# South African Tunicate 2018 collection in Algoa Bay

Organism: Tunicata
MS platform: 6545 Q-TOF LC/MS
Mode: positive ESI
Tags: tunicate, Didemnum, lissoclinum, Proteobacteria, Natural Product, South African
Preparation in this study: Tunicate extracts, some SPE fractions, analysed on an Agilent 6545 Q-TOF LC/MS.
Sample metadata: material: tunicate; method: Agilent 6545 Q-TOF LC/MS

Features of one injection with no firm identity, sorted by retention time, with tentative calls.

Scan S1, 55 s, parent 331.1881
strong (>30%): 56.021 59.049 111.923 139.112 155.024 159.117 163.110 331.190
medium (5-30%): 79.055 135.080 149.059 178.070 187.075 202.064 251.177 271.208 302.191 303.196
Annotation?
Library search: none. Formula: undetermined. Fragments with one fitting formula: 159.117 C12H15+, 139.112 C9H15O+, 79.055 C6H7+, 59.049 C3H7O+.

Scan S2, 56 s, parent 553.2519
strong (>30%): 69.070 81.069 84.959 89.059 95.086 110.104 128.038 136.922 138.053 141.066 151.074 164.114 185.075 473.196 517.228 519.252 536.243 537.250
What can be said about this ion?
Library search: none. Formula: undetermined. Fragments with one fitting formula: 141.066 C6H9N2O2+, 95.086 C7H11+, 89.059 C4H9O2+, 69.070 C5H9+.

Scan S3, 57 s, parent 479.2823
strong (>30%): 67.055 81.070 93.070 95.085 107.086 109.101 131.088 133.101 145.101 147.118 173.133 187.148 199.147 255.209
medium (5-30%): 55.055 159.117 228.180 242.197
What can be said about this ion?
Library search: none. Formula: undetermined. Fragments with one fitting formula: 173.133 C13H17+, 159.117 C12H15+, 145.101 C11H13+, 133.101 C10H13+, 109.101 C8H13+, 107.086 C8H11+, 95.085 C7H11+, 93.070 C7H9+, 81.070 C6H9+, 67.055 C5H7+, 55.055 C4H7+.

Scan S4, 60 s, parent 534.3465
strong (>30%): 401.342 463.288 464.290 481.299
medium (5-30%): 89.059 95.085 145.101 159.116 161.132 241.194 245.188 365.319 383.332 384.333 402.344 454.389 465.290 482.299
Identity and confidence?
Likely formula C27H48O7S ([M+NH4]+, ion C27H52NO7S+).

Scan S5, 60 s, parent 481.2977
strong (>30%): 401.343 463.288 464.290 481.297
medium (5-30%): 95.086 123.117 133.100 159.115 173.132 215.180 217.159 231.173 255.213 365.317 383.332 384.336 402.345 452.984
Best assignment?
Best ion formula, uncertain: C27H45O5S+. May be an in-source fragment.
Peak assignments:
481.297: C27H45O5S+ (precursor)
463.288: C27H43O4S+ loss of H2O
401.343: C27H45O2+ loss of SO3
383.332: C27H43O+ loss of H2O4S
255.213: C16H31S+
231.173: C16H23O+
217.159: C15H21O+
215.180: C16H23+
173.132: C13H17+
133.100: C10H13+
123.117: C9H15+
95.086: C7H11+

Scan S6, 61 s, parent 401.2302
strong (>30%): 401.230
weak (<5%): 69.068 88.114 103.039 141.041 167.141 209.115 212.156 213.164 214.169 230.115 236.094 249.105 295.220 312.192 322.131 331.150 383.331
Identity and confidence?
Best ion formula, uncertain: C22H34NaO5+.

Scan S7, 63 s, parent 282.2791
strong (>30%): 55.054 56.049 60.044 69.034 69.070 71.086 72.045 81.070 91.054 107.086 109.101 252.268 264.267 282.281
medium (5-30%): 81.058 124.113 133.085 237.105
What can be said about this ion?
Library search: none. Formula: undetermined. Precursor loses CH2O to 252.268. Fragments with one fitting formula: 124.113 C8H14N+, 109.101 C8H13+, 81.070 C6H9+, 72.045 C3H6NO+, 69.070 C5H9+, 69.034 C4H5O+, 60.044 C2H6NO+, 56.049 C3H6N+, 55.054 C4H7+.

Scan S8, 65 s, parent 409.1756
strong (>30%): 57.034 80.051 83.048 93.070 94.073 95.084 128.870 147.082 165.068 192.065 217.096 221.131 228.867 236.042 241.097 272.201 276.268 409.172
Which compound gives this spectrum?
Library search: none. Formula: undetermined. Fragments with one fitting formula: 93.070 C7H9+, 57.034 C3H5O+.

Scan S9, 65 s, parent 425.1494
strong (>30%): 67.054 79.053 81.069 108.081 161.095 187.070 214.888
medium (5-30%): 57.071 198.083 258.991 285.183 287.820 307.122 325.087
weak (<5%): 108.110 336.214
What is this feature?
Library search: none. Formula: undetermined. Fragments with one fitting formula: 108.081 C7H10N+, 79.053 C6H7+, 67.054 C5H7+.

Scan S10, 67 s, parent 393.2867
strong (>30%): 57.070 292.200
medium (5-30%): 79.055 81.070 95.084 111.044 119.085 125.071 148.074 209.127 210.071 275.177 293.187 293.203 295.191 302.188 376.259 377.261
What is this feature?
Tentatively CC(C)(C)C(=O)Nc1cc(NC(=O)C(C)(C)C)cc(NC(=O)C(C)(C)C)c1 (C21H33N3O3, [M+NH4]+).
Peak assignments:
376.259: C21H34N3O3+ loss of NH3
302.188: C19H26O3+•
295.191: C18H23N4+ loss of C3H14O3
293.187: C16H25N2O3+
292.200: C16H26N3O2+
125.071: C6H9N2O+
119.085: C9H11+
111.044: C6H7O2+
81.070: C6H9+
57.070: C4H9+
Possible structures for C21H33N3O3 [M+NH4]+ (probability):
CC(C)(C)C(=O)Nc1cc(NC(=O)C(C)(C)C)cc(NC(=O)C(C)(C)C)c1 (0.67)
CC(C)(C)C(=O)Nc1cccc(NC(=O)C(C)(C)C)c1NC(=O)C(C)(C)C (0.04)
other (0.29)

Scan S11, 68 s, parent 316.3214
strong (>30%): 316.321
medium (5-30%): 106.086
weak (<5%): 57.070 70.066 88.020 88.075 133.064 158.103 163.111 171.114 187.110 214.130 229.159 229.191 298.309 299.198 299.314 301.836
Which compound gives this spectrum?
Likely formula C19H41NO2 ([M+H]+, ion C19H42NO2+).
Peak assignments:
316.321: C19H42NO2+ (precursor)
298.309: C19H40NO+ loss of H2O
106.086: C4H12NO2+
88.075: C4H10NO+
70.066: C4H8N+
57.070: C4H9+
Possible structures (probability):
2-[2-hydroxyethyl(pentadecyl)amino]ethanol, CCCCCCCCCCCCCCCN(CCO)CCO as [M+H]+ (0.38)
FA 19:0, CCCCCCCCCCCCCCCCCCC(=O)O as [M+NH4]+ (0.12)
Methyl stearate, CCCCCCCCCCCCCCCCCC(=O)OC as [M+NH4]+ (0.08)
other (0.42)

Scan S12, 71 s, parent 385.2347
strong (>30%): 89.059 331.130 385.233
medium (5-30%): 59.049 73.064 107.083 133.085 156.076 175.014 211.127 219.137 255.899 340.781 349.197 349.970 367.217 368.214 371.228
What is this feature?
Best ion formula, uncertain: C22H34NaO4+. A better scan would help confirm this.

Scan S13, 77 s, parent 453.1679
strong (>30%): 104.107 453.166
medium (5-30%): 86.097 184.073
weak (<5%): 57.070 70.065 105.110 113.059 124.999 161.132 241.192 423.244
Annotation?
Best ion formula, uncertain: C24H30KO6+. A better scan would help confirm this. Much of the strong signal is not assigned to this ion.

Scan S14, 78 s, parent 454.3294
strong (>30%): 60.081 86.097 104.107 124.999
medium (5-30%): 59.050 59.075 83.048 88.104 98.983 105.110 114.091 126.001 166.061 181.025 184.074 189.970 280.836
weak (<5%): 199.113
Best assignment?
Likely the lipid LPC O-14:0 (C22H48NO6P, [M+H]+).
Peak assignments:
184.074: C5H15NO4P+
181.025: C5H10O5P+
114.091: C6H12NO+
104.107: C5H14NO+
86.097: C5H12N+
83.048: C5H7O+
60.081: C3H10N+
59.050: C3H7O+

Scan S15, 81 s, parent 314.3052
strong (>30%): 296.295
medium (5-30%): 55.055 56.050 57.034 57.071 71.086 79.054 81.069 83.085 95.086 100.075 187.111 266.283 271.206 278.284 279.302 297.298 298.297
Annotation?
Tentatively the lipid SPB 19:1;O2 (C19H39NO2, [M+H]+).
Peak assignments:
296.295: C19H38NO+ loss of H2O
278.284: C19H36N+ loss of 2 H2O
266.283: C18H36N+ loss of CH4O2
100.075: C5H10NO+
95.086: C7H11+
83.085: C6H11+
81.069: C6H9+
79.054: C6H7+
71.086: C5H11+
57.071: C4H9+
57.034: C3H5O+
56.050: C3H6N+
55.055: C4H7+
